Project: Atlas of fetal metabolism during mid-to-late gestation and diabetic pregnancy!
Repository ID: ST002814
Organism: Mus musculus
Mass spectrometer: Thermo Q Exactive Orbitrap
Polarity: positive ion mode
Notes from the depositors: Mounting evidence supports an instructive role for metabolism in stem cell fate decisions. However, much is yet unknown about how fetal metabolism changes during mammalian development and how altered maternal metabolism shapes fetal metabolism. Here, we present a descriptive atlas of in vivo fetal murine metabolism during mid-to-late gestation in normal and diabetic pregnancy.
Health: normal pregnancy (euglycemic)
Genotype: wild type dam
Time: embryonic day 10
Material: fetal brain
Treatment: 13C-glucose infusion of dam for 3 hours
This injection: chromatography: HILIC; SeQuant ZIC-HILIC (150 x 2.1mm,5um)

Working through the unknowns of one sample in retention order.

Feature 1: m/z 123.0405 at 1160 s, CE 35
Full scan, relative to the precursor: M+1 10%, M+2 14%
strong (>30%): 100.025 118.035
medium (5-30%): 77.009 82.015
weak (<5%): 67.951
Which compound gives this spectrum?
Likely magnesium adduct ion: MgC4H7N2O+.

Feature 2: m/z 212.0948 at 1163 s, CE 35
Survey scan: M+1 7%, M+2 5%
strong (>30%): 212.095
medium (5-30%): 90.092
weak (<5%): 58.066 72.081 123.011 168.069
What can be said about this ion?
Ion formula C7H18NO4S+; adduct and structure open. Class: Organic sulfonic acids and derivatives.
Structure candidates for C7H17NO4S [M+H]+, most likely first: C[N+](C)(CCO)CCCS(=O)(=O)[O-], p=0.30; other, p=0.70
Assigned peaks: m/z 58.066 C3H8N+ (C4H10O4S lost); m/z 72.081 C4H10N+ (C3H8O4S lost); m/z 90.092 C4H12NO+ (C3H6O3S lost); m/z 123.011 C3H7O3S+ (C4H11NO lost); m/z 168.069 C5H14NO3S+ (C2H4O lost); m/z 212.095 precursor

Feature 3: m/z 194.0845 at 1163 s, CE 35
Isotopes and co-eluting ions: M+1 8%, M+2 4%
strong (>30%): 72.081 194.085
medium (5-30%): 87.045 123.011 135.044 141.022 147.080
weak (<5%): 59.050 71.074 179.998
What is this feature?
C7H16NO3S+; most likely C7H17NO4S as [M+H-H2O]+. No structure assigned. This scan alone may not settle the call.
Structure candidates for C7H17NO4S [M+H-H2O]+, most likely first: 3-[2-hydroxypropyl(methyl)amino]propane-1-sulfonic acid, CC(O)CN(C)CCCS(=O)(=O)O, p=0.32; other, p=0.68
Assigned peaks: m/z 59.050 C3H7O+ (C4H9NO2S lost); m/z 72.081 C4H10N+ (C3H6O3S lost); m/z 87.045 C4H7O2+ (C3H9NOS lost); m/z 123.011 C3H7O3S+ (C4H9N lost); m/z 194.085 precursor

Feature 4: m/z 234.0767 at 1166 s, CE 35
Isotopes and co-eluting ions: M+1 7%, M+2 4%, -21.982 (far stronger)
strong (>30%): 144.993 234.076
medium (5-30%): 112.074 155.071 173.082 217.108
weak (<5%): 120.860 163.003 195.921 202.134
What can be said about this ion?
Tentatively C[N+](C)(CCO)CCCS(=O)(=O)[O-] (C7H17NO4S, [M+Na]+). Class: Organic sulfonic acids and derivatives.
Structure candidates for C7H17NO4S [M+Na]+, most likely first: C[N+](C)(CCO)CCCS(=O)(=O)[O-], p=0.59; other, p=0.41
Assigned peaks: m/z 112.074 C4H11NNaO+ (C3H6O3S lost); m/z 144.993 C3H6NaO3S+ (C4H11NO lost); m/z 163.003 C3H8NaO4S+ (C4H9N lost); m/z 234.076 precursor

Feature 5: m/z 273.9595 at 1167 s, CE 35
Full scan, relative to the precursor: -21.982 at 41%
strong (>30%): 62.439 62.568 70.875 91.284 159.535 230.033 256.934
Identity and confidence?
Best ion formula, uncertain: C6H5KNO9+. This scan alone may not settle the call. Much of the strong signal is not assigned to this ion.

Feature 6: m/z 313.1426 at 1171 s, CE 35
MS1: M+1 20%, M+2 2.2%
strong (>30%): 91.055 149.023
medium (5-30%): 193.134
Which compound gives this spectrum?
Likely Benzyl butyl phthalate, CCCCOC(=O)c1ccccc1C(=O)OCc1ccccc1 or a close isomer (C19H20O4, [M+H]+). Class: Benzene and substituted derivatives.
Structure candidates for C19H20O4 [M+H]+, most likely first: Benzyl butyl phthalate, CCCCOC(=O)c1ccccc1C(=O)OCc1ccccc1, p=0.86; other, p=0.14
Assigned peaks: m/z 91.055 C7H7+; m/z 149.023 C8H5O3+ (C11H16O lost)

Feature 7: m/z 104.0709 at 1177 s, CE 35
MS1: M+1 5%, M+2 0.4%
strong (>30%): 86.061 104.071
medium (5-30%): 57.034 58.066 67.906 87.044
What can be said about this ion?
Tentatively 3-aminoisobutanoic acid, CC(CN)C(=O)O (C4H9NO2, [M+H]+).
Structure candidates for C4H9NO2 [M+H]+, most likely first: 3-aminoisobutanoic acid, CC(CN)C(=O)O, p=0.62; other, p=0.38
Assigned peaks: m/z 57.034 C3H5O+ (CH5NO lost); m/z 58.066 C3H8N+ (CH2O2 lost); m/z 86.061 C4H8NO+ (H2O lost); m/z 87.044 C4H7O2+ (NH3 lost); m/z 104.071 precursor

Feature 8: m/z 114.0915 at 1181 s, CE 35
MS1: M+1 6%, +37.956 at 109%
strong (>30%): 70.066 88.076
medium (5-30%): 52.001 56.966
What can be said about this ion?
Ion formula C6H12NO+; adduct and structure open.
Structure candidates for C6H13NO2 [M+H-H2O]+, most likely first: 4-(2-Hydroxyethyl)morpholine, OCCN1CCOCC1, p=0.30; other, p=0.70
Assigned peaks: m/z 70.066 C4H8N+ (C2H4O lost); m/z 88.076 C4H10NO+ (C2H2 lost)
